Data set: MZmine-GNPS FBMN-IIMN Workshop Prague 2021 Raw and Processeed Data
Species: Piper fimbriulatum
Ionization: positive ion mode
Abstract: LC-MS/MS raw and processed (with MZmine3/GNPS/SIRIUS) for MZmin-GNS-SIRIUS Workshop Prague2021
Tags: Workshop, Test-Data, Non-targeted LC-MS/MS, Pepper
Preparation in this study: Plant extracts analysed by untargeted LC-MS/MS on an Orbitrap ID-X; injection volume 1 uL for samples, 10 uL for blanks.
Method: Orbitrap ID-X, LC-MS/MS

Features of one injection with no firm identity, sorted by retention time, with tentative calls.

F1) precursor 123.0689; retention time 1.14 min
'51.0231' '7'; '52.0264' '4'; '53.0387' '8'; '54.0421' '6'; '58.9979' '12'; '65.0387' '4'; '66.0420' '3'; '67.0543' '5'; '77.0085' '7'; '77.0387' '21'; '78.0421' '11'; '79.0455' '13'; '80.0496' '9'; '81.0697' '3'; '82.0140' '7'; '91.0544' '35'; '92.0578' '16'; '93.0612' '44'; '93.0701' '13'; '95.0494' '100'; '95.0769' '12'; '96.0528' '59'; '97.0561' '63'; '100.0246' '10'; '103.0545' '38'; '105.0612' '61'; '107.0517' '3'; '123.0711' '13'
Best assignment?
Fragments with one fitting formula: 95.0494 C6H7O+, 91.0544 C7H7+, 77.0387 C6H5+.

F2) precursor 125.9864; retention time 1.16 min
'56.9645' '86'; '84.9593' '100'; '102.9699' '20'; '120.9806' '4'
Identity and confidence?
Reads as calcium adduct ion (CaC3H4NO2+). Estimated probability 0.65.

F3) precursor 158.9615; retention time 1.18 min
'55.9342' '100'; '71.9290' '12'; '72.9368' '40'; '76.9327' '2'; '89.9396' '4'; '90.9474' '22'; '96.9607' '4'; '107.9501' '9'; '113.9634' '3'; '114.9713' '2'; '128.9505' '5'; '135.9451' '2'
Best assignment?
Reads as inorganic or metal-containing ion. Estimated probability 0.80.

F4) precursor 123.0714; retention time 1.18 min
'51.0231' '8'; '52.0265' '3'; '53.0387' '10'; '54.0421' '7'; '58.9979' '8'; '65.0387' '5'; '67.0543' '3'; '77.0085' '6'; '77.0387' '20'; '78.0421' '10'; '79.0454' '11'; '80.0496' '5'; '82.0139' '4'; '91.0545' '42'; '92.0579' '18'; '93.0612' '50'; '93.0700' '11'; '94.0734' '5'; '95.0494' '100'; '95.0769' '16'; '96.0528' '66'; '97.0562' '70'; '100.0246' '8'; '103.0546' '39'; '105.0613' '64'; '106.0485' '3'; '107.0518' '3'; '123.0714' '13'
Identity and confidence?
Precursor loses H2O to 105.0613, CO to 95.0769, CH2O to 93.0612.

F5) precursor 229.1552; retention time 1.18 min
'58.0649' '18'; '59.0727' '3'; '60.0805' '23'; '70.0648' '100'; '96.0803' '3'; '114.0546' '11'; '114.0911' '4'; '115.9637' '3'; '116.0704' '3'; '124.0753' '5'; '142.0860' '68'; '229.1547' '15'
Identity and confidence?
[M]+ of C11H21N2O3; best candidate, uncertain: Tmap, CC(C(=O)N1CCCC1C(=O)[O-])[N+](C)(C)C. Class: Carboxylic acids and derivatives. Estimated probability 0.69.
Structure candidates for C11H20N2O3 [M]+, most likely first: 0.69 Tmap, CC(C(=O)N1CCCC1C(=O)[O-])[N+](C)(C)C; 0.31 other

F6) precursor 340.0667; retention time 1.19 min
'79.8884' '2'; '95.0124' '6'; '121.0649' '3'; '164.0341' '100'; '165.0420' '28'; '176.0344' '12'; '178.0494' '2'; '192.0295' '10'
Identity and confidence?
Tentative composition C14H14NO9+. Estimated probability 0.58.

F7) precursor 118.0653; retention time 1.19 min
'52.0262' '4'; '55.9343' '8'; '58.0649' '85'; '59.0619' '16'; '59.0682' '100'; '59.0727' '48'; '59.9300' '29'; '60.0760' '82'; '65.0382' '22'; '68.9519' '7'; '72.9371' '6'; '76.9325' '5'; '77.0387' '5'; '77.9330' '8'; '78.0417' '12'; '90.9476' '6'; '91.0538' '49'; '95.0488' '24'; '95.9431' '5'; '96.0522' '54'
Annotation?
Tentative composition C8H8N+. Much of the strong signal is not assigned to this ion.

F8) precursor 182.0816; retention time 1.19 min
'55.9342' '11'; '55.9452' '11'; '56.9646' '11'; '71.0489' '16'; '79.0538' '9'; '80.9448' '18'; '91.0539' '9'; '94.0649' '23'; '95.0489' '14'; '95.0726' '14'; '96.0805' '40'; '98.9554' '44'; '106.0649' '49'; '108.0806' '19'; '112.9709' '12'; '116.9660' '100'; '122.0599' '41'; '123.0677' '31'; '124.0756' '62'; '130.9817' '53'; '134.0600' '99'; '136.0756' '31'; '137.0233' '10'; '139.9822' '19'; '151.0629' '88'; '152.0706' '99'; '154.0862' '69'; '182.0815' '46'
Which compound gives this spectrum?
Tentative composition C9H12NO3+. Estimated probability 0.59.

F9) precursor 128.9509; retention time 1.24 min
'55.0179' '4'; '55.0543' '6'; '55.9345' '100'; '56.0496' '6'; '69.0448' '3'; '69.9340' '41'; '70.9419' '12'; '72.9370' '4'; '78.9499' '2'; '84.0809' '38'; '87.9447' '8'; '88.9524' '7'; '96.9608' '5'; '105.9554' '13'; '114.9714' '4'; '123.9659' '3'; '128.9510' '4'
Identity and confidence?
Reads as inorganic or metal-containing ion. Estimated probability 0.80.

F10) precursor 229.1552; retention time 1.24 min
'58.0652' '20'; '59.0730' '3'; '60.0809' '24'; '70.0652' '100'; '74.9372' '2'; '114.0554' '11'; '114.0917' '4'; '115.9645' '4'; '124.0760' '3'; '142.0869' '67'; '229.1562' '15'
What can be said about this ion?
[M]+ of C11H21N2O3; best candidate, uncertain: Tmap, CC(C(=O)N1CCCC1C(=O)[O-])[N+](C)(C)C. Class: Carboxylic acids and derivatives. Estimated probability 0.69.
Structure candidates for C11H20N2O3 [M]+, most likely first: 0.69 Tmap, CC(C(=O)N1CCCC1C(=O)[O-])[N+](C)(C)C; 0.31 other

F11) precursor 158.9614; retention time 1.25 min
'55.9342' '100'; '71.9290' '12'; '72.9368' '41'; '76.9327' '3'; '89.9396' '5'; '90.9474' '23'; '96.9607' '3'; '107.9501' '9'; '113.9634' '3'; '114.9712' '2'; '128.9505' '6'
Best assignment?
Reads as inorganic or metal-containing ion. Estimated probability 0.80.

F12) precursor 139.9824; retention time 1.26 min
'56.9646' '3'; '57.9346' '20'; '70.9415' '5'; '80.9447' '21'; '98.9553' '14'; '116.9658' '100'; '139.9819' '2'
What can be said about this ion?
Reads as inorganic or metal-containing ion. Estimated probability 0.80.

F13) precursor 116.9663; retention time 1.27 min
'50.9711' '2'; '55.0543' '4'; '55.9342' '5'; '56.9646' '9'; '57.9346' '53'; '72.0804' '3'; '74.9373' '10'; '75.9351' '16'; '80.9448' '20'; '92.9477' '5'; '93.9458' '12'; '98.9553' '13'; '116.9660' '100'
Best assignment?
Reads as inorganic or metal-containing ion. Estimated probability 0.80.

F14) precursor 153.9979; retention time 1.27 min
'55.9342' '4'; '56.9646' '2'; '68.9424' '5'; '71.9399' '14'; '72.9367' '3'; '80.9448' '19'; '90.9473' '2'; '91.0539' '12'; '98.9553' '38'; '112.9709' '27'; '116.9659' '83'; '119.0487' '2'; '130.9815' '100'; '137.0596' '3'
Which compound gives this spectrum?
Reads as inorganic or metal-containing ion. Estimated probability 0.80.

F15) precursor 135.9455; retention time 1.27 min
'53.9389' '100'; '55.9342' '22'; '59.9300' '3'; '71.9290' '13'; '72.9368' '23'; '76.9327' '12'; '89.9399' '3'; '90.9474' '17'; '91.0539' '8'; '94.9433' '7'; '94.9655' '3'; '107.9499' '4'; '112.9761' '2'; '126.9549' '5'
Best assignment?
Reads as inorganic or metal-containing ion. Estimated probability 0.80.
